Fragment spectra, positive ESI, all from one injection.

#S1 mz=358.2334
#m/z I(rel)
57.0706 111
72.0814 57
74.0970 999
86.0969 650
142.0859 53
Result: Tentative formulas, best first: C17H32N3O5+ (score 0.71, explains 63%). The first would be C17H31N3O5 as [M+H]+. Assuming C17H32N3O5+: assigned ions: 142.0859 C7H12NO2+, 86.0969 C5H12N+, 74.0970 C4H12N+, 72.0814 C4H10N+, 57.0706 C4H9+. Retention 2.4 min.

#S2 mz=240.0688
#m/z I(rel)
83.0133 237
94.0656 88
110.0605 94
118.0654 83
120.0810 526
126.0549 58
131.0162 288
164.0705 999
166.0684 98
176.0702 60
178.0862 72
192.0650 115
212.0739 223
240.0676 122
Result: Ion formula probably C11H14NO3S+. Retention 2.4 min.
Structure candidates for C11H13NO3S [M+H]+, most likely first: CSCCC1C(=O)OCc2ccc(C=O)n21 (10%); other (90%)
Fragment ions: 83.0133 = C4H3O2+; 94.0656 = C6H8N+; 110.0605 = C6H8NO+; 118.0654 = C8H8N+; 120.0810 = C8H10N+; 126.0549 = C6H8NO2+; 131.0162 = C5H7O2S+; 164.0705 = C9H10NO2+ (loss of C2H4OS); 166.0684 = C9H12NS+ (loss of C2H2O3); 176.0702 = C10H10NO2+ (loss of CH4OS); 178.0862 = C10H12NO2+ (loss of CH2OS); 192.0650 = C10H10NO3+ (loss of CH4S); 212.0739 = C10H14NO2S+ (loss of CO); 240.0676 = C11H14NO3S+ precursor

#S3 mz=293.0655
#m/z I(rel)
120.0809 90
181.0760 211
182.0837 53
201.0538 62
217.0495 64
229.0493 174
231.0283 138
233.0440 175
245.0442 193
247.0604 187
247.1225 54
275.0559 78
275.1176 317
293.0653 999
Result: Losses from the precursor: H2O to 275.0559, CH2O2 to 247.0604, C2H4O2 to 233.0440, CH2O2 + H2O to 229.0493. Retention 2.4 min.

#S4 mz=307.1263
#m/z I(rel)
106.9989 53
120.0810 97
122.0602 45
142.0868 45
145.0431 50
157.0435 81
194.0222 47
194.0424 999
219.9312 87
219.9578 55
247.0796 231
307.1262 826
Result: Ion formula probably C13H20N2NaO5+. Retention 2.4 min.
Fragment ions: 120.0810 = C8H10N+; 122.0602 = C7H8NO+; 142.0868 = C7H12NO2+; 194.0424 = C7H9NNaO4+; 307.1262 = C13H20N2NaO5+ precursor

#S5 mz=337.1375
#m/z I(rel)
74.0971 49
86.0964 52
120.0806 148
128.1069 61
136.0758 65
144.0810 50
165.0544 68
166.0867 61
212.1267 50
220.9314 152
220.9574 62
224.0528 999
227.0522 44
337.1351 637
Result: Low-mass fragments fit 166.0867 C9H12NO2+, 144.0810 C10H10N+, 136.0758 C8H10NO+, 128.1069 C7H14NO+, 120.0806 C8H10N+, 86.0964 C5H12N+. Retention 2.4 min.

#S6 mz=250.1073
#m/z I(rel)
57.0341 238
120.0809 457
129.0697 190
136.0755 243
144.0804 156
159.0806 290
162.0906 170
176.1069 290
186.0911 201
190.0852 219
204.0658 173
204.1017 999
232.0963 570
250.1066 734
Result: C13H16NO4+; most likely C13H15NO4 as [M+H]+. No structure assigned. Retention 2.4 min.
Structure candidates for C13H15NO4 [M+H]+, most likely first: 2-amino-3-[4-(2-oxobutanoyl)phenyl]propanoic acid, CCC(=O)C(=O)c1ccc(CC(N)C(=O)O)cc1 (7%); 2-(2-oxobutanoylamino)-3-phenylpropanoic acid, CCC(=O)C(=O)NC(Cc1ccccc1)C(=O)O (in silico) (7%); other (86%)
Fragment ions: 57.0341 = C3H5O+; 120.0809 = C8H10N+; 129.0697 = C10H9+; 136.0755 = C8H10NO+; 144.0804 = C10H10N+; 159.0806 = C11H11O+ (loss of C2H5NO3); 176.1069 = C11H14NO+ (loss of C2H2O3); 186.0911 = C12H12NO+ (loss of CH2O2 + H2O); 204.0658 = C11H10NO3+ (loss of C2H6O); 204.1017 = C12H14NO2+ (loss of CH2O2); 232.0963 = C13H14NO3+ (loss of H2O); 250.1066 = C13H16NO4+ precursor

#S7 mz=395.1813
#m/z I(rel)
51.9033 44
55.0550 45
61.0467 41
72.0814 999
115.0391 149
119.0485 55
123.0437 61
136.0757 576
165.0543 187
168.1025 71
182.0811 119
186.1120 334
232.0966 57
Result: Low-mass fragments fit 168.1025 C9H14NO2+, 136.0757 C8H10NO+, 115.0391 C5H7O3+, 72.0814 C4H10N+. Retention 2.4 min.

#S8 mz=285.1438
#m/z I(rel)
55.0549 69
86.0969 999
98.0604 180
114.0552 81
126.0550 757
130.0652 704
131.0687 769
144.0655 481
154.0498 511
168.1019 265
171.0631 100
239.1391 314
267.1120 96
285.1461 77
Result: Ion formula probably C13H21N2O5+. Retention 2.5 min.
Fragment ions: 55.0549 = C4H7+; 86.0969 = C5H12N+; 98.0604 = C5H8NO+; 114.0552 = C5H8NO2+; 126.0550 = C6H8NO2+; 130.0652 = C9H8N+; 144.0655 = C6H10NO3+; 154.0498 = C7H8NO3+; 168.1019 = C9H14NO2+; 239.1391 = C12H19N2O3+ (loss of CH2O2); 285.1461 = C13H21N2O5+ precursor

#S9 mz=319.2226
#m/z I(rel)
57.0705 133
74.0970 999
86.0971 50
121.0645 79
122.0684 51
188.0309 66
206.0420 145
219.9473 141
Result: Low-mass fragments fit 74.0970 C4H12N+. Tentative formulas, best first: C15H31N2O5+ (score 0.22, explains 38%). Retention 2.5 min.

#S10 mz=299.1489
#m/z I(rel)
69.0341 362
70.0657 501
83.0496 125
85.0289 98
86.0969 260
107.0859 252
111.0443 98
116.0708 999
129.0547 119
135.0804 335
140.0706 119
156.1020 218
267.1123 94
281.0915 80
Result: Low-mass fragments fit 156.1020 C8H14NO2+, 140.0706 C7H10NO2+, 135.0804 C9H11O+, 129.0547 C6H9O3+, 116.0708 C5H10NO2+, 111.0443 C6H7O2+, 107.0859 C8H11+, 86.0969 C5H12N+, 85.0289 C4H5O2+, 83.0496 C5H7O+, 70.0657 C4H8N+, 69.0341 C4H5O+. Retention 2.5 min.

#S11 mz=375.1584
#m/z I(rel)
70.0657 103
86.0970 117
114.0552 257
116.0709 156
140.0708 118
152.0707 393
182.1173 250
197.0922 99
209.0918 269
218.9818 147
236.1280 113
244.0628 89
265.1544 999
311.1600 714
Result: Tentative formulas, best first: C16H27N2O6S+ (score 0.85, explains 88%). The first would be C16H26N2O6S as [M+H]+. Assuming C16H27N2O6S+: fragment formulas: 311.1600 C15H23N2O5+, 265.1544 C14H21N2O3+, 236.1280 C13H18NO3+, 209.0918 C10H13N2O3+, 197.0922 C9H13N2O3+, 182.1173 C10H16NO2+, 152.0707 C8H10NO2+, 140.0708 C7H10NO2+, 116.0709 C5H10NO2+, 114.0552 C5H8NO2+, 86.0970 C5H12N+, 70.0657 C4H8N+. Retention 2.5 min.

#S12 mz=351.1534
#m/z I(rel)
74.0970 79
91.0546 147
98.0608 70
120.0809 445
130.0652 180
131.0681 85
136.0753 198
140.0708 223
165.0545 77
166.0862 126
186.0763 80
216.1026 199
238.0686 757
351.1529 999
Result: C15H24N2NaO6+; most likely C15H24N2O6 as [M+Na]+. No structure assigned. Another ion of the same compound would help confirm this. Retention 2.5 min.
Fragment ions: 74.0970 = C4H12N+; 91.0546 = C7H7+; 98.0608 = C5H8NO+; 120.0809 = C8H10N+; 130.0652 = C9H8N+; 136.0753 = C8H10NO+; 140.0708 = C7H10NO2+; 165.0545 = C9H9O3+; 166.0862 = C9H12NO2+; 186.0763 = C8H12NO4+; 216.1026 = C13H14NO2+; 238.0686 = C9H13NNaO5+; 351.1529 = C15H24N2NaO6+ precursor

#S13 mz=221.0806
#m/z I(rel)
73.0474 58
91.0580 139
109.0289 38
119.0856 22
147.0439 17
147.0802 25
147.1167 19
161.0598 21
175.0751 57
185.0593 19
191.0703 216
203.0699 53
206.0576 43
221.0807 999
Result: C12H13O4+; most likely C12H12O4 as [M+H]+. No structure assigned. Retention 2.5 min.
Fragment ions: 109.0289 = C6H5O2+; 119.0856 = C9H11+; 147.0439 = C9H7O2+ (loss of C3H6O2); 147.0802 = C10H11O+ (loss of C2H2O3); 161.0598 = C10H9O2+ (loss of C2H4O2); 175.0751 = C11H11O2+ (loss of CH2O2); 185.0593 = C12H9O2+ (loss of 2 H2O); 191.0703 = C11H11O3+ (loss of CH2O); 203.0699 = C12H11O3+ (loss of H2O); 206.0576 = C11H10O4+•; 221.0807 = C12H13O4+ precursor

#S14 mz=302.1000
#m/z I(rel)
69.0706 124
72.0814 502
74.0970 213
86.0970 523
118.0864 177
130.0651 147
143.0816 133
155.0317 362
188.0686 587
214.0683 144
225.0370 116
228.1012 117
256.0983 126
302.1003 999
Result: Ion formula probably C14H17NNaO5+. Retention 2.5 min.
Fragment ions: 69.0706 = C5H9+; 72.0814 = C4H10N+; 74.0970 = C4H12N+; 86.0970 = C5H12N+; 118.0864 = C5H12NO2+; 130.0651 = C9H8N+; 155.0317 = C5H8NaO4+; 188.0686 = C9H11NNaO2+; 214.0683 = C7H13NNaO5+ (loss of C7H4); 302.1003 = C14H17NNaO5+ precursor

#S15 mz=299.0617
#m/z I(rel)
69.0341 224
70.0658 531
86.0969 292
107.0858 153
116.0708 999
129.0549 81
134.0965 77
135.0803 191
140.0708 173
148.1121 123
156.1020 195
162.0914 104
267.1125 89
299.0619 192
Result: Tentative formulas, best first: C13H16ClN2O2S+ (score 0.56, explains 86%). The first would be C13H15ClN2O2S as [M+H]+. Assuming C13H16ClN2O2S+: assigned ions: 162.0914 C10H12NO+, 156.1020 C8H14NO2+, 148.1121 C10H14N+, 140.0708 C7H10NO2+, 135.0803 C9H11O+, 134.0965 C9H12N+, 116.0708 C5H10NO2+, 107.0858 C8H11+, 86.0969 C5H12N+, 70.0658 C4H8N+, 69.0341 C4H5O+. Retention 2.5 min.

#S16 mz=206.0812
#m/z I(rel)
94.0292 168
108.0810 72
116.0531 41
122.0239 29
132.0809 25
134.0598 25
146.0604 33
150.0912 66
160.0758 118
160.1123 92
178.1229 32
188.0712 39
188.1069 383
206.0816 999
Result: The ion is C11H12NO3+. Retention 2.6 min.

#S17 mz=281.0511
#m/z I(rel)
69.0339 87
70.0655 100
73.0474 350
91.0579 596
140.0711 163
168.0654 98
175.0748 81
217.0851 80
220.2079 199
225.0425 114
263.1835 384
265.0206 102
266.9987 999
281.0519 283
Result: Reads as siloxane background ion. Retention 2.6 min.

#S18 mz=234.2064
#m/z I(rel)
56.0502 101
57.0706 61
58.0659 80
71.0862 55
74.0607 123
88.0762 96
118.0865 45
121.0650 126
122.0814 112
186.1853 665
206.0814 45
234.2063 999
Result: Tentatively N,N-bis(2-hydroxyethyl)octan-1-amine oxide, CCCCCCCC[N+]([O-])(CCO)CCO (C12H27NO3, [M+H]+). Retention 2.6 min.
Structure candidates for C12H27NO3 [M+H]+, most likely first: N,N-bis(2-hydroxyethyl)octan-1-amine oxide, CCCCCCCC[N+]([O-])(CCO)CCO (52%); CCCCC(CC)C[N+]([O-])(CCO)CCO (in silico) (3%); other (45%)
Fragment ions: 56.0502 = C3H6N+; 57.0706 = C4H9+; 58.0659 = C3H8N+; 71.0862 = C5H11+; 74.0607 = C3H8NO+; 88.0762 = C4H10NO+; 118.0865 = C5H12NO2+; 122.0814 = C4H12NO3+; 186.1853 = C11H24NO+ (loss of CH4O2); 234.2063 = C12H28NO3+ precursor

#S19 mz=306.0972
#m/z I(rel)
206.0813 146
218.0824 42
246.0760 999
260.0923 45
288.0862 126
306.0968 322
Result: C15H16NO6+; most likely C15H15NO6 as [M+H]+. No structure assigned. Retention 2.6 min.
Fragment ions: 206.0813 = C11H12NO3+; 218.0824 = C12H12NO3+ (loss of C3H4O3); 246.0760 = C13H12NO4+ (loss of C2H4O2); 260.0923 = C14H14NO4+ (loss of CH2O2); 288.0862 = C15H14NO5+ (loss of H2O); 306.0968 = C15H16NO6+ precursor

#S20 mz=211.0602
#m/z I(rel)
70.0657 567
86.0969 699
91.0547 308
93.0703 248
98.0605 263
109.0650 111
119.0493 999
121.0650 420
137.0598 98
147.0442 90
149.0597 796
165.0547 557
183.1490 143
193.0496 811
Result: Losses from the precursor: H2O to 193.0496, CH2O2 to 165.0547. Low-mass fragments fit 121.0650 C8H9O+, 109.0650 C7H9O+, 93.0703 C7H9+, 91.0547 C7H7+. Retention 2.6 min.

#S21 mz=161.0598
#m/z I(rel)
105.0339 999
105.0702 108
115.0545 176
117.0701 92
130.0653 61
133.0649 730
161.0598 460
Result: Likely 3-Benzoylpropionic acid, O=C(O)CCC(=O)c1ccccc1 (C10H10O3, [M+H-H2O]+). Retention 2.7 min.
Structure candidates for C10H10O3 [M+H-H2O]+, most likely first: 3-Benzoylpropionic acid, O=C(O)CCC(=O)c1ccccc1 (80%); other (20%)
Fragment ions: 105.0339 = C7H5O+ benzoyl; 105.0702 = C8H9+ (loss of C2O2); 115.0545 = C9H7+ (loss of CH2O2); 117.0701 = C9H9+ (loss of CO2); 133.0649 = C9H9O+ (loss of CO); 161.0598 = C10H9O2+ precursor

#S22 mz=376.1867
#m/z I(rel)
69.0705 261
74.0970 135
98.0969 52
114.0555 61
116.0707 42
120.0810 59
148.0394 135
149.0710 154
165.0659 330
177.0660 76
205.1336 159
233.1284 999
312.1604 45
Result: Ion formula probably C19H26N3O5+. Retention 2.7 min.
Fragment ions: 69.0705 = C5H9+; 74.0970 = C4H12N+; 98.0969 = C6H12N+; 114.0555 = C5H8NO2+; 116.0707 = C5H10NO2+; 120.0810 = C8H10N+; 148.0394 = C8H6NO2+; 149.0710 = C8H9N2O+; 165.0659 = C8H9N2O2+; 177.0660 = C9H9N2O2+; 205.1336 = C12H17N2O+; 233.1284 = C13H17N2O2+

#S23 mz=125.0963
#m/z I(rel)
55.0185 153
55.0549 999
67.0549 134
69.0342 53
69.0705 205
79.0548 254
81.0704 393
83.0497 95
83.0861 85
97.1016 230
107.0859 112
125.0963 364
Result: C8H13O+; most likely C8H12O as [M+H]+. No structure assigned. Retention 2.7 min.
Fragment ions: 55.0185 = C3H3O+ (loss of C5H10); 55.0549 = C4H7+ (loss of C4H6O); 67.0549 = C5H7+ (loss of C3H6O); 69.0342 = C4H5O+ (loss of C4H8); 69.0705 = C5H9+ (loss of C3H4O); 79.0548 = C6H7+ (loss of C2H6O); 81.0704 = C6H9+ (loss of C2H4O); 83.0497 = C5H7O+ (loss of C3H6); 83.0861 = C6H11+ (loss of C2H2O); 97.1016 = C7H13+ (loss of CO); 107.0859 = C8H11+ (loss of H2O); 125.0963 = C8H13O+ precursor

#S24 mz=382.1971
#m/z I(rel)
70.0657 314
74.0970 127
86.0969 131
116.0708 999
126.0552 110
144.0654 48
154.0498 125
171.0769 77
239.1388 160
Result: C18H28N3O6+; most likely C18H27N3O6 as [M+H]+. No structure assigned. Retention 2.8 min.
Fragment ions: 70.0657 = C4H8N+; 74.0970 = C4H12N+; 86.0969 = C5H12N+; 116.0708 = C5H10NO2+; 126.0552 = C6H8NO2+; 144.0654 = C6H10NO3+; 154.0498 = C7H8NO3+; 171.0769 = C7H11N2O3+; 239.1388 = C12H19N2O3+

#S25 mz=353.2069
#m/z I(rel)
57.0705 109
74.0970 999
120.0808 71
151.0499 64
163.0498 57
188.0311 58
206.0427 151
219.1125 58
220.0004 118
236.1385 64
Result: Low-mass fragments fit 120.0808 C8H10N+, 74.0970 C4H12N+, 57.0705 C4H9+. Tentative formulas, best first: C18H29N2O5+ (score 0.38, explains 45%). Retention 2.8 min.

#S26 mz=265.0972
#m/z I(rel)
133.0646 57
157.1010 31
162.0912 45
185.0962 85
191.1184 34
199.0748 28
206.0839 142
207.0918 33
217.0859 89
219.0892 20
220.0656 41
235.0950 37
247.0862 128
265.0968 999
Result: C16H13N2O2+; most likely C16H12N2O2 as [M+H]+. No structure assigned. Retention 2.8 min.

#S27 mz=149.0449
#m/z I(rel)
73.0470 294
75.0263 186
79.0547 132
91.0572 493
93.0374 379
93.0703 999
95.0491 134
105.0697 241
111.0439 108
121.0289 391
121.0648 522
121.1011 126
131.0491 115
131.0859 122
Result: Low-mass fragments fit 111.0439 C6H7O2+, 95.0491 C6H7O+, 79.0547 C6H7+. Retention 2.8 min.

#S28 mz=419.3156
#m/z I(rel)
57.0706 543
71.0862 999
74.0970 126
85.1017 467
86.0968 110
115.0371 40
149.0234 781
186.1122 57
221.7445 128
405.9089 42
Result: Low-mass fragments fit 86.0968 C5H12N+, 85.1017 C6H13+, 74.0970 C4H12N+. Retention 2.8 min.

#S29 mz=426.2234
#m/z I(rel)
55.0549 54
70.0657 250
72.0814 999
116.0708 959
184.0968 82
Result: Ion formula probably C20H32N3O7+. Retention 2.9 min.
Fragment ions: 55.0549 = C4H7+; 70.0657 = C4H8N+; 72.0814 = C4H10N+; 116.0708 = C5H10NO2+; 184.0968 = C9H14NO3+

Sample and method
Listed for the study as a whole: Botrytis cinerea, Bacillus subtilis
MS platform: Q Exactive HF
Preparation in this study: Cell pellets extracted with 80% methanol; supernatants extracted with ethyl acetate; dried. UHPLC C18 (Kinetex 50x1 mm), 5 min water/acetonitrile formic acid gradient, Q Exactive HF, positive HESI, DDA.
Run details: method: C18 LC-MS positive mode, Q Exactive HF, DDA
Study: Botrytis-Bacillus - Interaction
